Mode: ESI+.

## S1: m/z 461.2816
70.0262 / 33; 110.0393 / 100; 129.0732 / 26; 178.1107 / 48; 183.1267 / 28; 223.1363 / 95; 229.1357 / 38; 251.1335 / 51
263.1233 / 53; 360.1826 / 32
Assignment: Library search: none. No formula scored well. Elutes at 2.7 min.

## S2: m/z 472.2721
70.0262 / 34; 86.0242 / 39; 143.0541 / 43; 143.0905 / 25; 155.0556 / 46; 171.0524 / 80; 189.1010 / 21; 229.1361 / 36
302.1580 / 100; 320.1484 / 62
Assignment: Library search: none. No formula scored well. Small ions: 86.0242 C3H4NO2+. Elutes at 2.8 min.

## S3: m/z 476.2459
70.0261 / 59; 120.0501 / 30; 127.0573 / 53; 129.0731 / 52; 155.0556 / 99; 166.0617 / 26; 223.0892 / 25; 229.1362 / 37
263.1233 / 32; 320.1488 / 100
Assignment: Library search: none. No formula scored well. Elutes at 2.8 min.

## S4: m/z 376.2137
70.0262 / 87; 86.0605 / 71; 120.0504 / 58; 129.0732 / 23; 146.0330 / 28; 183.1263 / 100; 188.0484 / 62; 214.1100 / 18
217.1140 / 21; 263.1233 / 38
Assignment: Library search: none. No formula scored well. Small ions: 86.0605 C4H8NO+. Elutes at 2.8 min.

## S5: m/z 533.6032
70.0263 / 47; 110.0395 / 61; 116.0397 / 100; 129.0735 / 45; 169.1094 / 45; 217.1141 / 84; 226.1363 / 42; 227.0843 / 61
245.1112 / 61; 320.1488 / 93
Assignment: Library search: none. No formula scored well. Elutes at 2.8 min.

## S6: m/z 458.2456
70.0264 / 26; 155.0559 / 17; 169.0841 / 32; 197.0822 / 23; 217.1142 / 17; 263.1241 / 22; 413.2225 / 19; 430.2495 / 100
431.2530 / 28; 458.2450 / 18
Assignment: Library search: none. No formula scored well. Mass differences fit CO to 430.2495, CH3NO to 413.2225. Elutes at 2.8 min.

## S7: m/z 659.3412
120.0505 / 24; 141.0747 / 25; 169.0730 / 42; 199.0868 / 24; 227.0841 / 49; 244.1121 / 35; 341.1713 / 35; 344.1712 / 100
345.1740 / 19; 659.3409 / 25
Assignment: Best ion formula, uncertain: C32H47N6O9+. This spectrum alone may not be enough to confirm it. (p = 0.65). Elutes at 3.0 min.
Structure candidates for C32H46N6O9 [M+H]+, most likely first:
CC(N)C(=O)N1CCCC1C(=O)NC(Cc1ccccc1)C(=O)N1CCCC1C(=O)NC(CCC(=O)O)C(=O)NC(C(=O)O)C(C)C (in silico): 15%
none of these: 85%

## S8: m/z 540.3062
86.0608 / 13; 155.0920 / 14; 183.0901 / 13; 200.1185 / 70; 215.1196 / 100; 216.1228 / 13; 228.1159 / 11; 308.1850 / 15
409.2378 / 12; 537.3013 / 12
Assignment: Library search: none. No formula scored well. Small ions: 155.0920 C6H11N4O+, 86.0608 C4H8NO+. Elutes at 3.0 min.

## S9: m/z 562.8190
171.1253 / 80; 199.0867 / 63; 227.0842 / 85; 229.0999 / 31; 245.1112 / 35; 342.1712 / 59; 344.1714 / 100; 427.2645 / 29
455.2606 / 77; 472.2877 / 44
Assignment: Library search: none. No formula scored well. Elutes at 3.3 min.

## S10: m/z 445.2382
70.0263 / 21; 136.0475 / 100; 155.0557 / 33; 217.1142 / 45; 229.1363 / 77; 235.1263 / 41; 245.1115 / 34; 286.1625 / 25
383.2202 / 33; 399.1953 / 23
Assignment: Reads as magnesium adduct ion (MgC17H38N2O8Na+). (p = 0.53). Elutes at 3.4 min.

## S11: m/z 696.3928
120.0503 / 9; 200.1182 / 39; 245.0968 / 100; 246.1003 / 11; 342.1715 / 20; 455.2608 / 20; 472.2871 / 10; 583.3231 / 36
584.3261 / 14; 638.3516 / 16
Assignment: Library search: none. No formula scored well. Elutes at 3.6 min.

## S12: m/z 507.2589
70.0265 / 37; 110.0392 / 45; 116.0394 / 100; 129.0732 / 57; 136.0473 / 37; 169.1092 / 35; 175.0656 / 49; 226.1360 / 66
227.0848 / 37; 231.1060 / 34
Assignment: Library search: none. No formula scored well. Elutes at 3.9 min.

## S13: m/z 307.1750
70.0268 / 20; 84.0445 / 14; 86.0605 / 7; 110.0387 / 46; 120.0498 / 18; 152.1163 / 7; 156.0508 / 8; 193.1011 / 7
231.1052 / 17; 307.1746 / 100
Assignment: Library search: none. No formula scored well. Small ions: 86.0605 C4H8NO+, 84.0445 C4H6NO+. Possible markers: 84.0445 (glutamate or glutamine fragment). Elutes at 4.1 min.

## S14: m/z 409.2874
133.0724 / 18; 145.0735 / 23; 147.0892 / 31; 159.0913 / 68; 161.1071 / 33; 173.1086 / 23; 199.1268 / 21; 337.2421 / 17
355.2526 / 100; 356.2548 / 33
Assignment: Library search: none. No formula scored well. Small ions: 161.1071 C10H13N2+, 159.0913 C10H11N2+. Possible markers: 159.0913 (tryptophan immonium). Elutes at 4.1 min.

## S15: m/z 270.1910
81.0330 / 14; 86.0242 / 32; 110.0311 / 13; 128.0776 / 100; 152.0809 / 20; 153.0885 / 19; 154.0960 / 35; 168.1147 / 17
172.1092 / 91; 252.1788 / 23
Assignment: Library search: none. No formula scored well. Mass differences fit H2O to 252.1788. Elutes at 4.1 min.

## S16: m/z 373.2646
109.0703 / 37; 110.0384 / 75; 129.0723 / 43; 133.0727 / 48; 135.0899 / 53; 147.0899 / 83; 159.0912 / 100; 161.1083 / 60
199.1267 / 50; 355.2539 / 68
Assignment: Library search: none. No formula scored well. Mass differences fit H2O to 355.2539. Small ions: 159.0912 C10H11N2+. Possible markers: 159.0912 (tryptophan immonium). Elutes at 4.1 min.

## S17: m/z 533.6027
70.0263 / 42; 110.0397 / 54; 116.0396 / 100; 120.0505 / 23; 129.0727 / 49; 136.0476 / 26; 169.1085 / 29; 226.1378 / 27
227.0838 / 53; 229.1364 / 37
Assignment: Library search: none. No formula scored well. Elutes at 4.2 min.

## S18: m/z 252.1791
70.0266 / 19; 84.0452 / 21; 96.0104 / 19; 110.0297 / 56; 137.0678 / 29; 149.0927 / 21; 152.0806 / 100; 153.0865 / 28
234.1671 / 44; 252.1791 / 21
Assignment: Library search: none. No formula scored well. Mass differences fit H2O to 234.1671. Elutes at 4.2 min.

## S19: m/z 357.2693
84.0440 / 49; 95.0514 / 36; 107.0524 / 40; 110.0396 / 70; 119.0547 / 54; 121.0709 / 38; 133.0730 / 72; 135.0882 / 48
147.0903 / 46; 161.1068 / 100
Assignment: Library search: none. No formula scored well. Small ions: 84.0440 C4H6NO+. Possible markers: 84.0440 (glutamate or glutamine fragment). Elutes at 4.3 min.

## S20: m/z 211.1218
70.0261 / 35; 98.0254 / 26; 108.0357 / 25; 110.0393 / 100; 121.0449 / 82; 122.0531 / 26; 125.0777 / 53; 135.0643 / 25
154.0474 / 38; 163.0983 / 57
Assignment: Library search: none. No formula scored well. Elutes at 4.3 min.

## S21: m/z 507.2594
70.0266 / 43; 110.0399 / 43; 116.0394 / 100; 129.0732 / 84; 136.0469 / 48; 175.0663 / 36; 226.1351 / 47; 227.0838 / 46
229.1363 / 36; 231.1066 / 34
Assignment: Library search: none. No formula scored well. Elutes at 4.6 min.

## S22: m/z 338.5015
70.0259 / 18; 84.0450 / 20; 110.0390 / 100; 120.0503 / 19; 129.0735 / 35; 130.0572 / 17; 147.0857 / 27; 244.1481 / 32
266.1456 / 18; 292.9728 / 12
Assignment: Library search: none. No formula scored well. Small ions: 84.0450 C4H6NO+. Possible markers: 84.0450 (glutamate or glutamine fragment). Elutes at 5.0 min.

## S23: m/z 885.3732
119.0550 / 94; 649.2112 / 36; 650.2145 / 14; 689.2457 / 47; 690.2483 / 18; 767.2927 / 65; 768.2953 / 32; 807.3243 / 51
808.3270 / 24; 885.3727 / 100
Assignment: Best ion formula, uncertain: C42H61O20+. Another ion of the same compound would help confirm this. (p = 0.63). Elutes at 6.6 min.

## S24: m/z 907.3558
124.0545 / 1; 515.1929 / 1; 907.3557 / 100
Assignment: Best ion formula, uncertain: C42H60NaO20+. A better scan would help confirm this. (p = 0.69). Elutes at 6.6 min.

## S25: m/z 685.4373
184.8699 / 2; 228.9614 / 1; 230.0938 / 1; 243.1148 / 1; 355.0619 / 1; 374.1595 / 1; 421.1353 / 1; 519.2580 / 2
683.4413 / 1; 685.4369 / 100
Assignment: Best ion formula, uncertain: C42H63NaO4P+. Another ion of the same compound would help confirm this. Elutes at 6.9 min.

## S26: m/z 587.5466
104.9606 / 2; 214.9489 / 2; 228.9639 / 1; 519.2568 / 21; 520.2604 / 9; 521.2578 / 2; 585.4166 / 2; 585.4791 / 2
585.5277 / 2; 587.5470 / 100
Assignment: Reads as inorganic or metal-containing ion. A better scan would help confirm this. (p = 0.77). Elutes at 7.0 min.

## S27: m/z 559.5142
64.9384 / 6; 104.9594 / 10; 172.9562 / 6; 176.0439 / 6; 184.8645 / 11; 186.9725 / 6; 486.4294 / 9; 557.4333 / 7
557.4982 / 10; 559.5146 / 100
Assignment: Reads as inorganic or metal-containing ion. A better scan would help confirm this. (p = 0.76). Elutes at 7.6 min.

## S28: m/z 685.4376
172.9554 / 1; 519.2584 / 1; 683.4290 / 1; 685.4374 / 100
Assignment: Best ion formula, uncertain: C42H63NaO4P+. Another ion of the same compound would help confirm this. Elutes at 8.1 min.

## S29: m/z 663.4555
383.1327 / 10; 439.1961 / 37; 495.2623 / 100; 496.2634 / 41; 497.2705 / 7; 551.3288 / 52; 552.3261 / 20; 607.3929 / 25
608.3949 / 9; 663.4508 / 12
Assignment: Best ion formula, uncertain: C42H64O4P+. This spectrum alone may not be enough to confirm it. Elutes at 8.4 min.

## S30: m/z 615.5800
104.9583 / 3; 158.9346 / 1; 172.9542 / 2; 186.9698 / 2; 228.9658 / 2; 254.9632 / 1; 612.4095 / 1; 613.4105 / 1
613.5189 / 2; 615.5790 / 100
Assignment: Reads as inorganic or metal-containing ion. (p = 0.65). Elutes at 8.9 min.

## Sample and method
Source: Paenibacillus
Mass spectrometer: impact HD
Sample: material: bacterial culture extract; treatment: coffee extract; medium: BHI; time: 48 h
Project: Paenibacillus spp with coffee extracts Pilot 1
